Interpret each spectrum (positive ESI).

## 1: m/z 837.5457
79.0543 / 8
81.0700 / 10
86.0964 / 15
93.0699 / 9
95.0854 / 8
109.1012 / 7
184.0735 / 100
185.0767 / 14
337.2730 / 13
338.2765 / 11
Tentative composition C46H79NO10P+. The selected precursor is its M+1 isotope peak. RT 6.1 min.

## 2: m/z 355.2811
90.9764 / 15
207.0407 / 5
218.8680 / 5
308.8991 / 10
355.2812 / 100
Ion formula C19H40NaO4+; adduct and structure open. This ion alone may not settle the call. RT 6.3 min.

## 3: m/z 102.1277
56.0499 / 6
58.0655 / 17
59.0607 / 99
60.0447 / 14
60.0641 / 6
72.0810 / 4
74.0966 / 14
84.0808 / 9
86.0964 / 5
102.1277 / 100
Ion formula C6H16N+; adduct and structure open. RT 7.7 min.

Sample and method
MS platform: Q Exactive
Run details: run type: blank
Project: Mice GI lumen contents
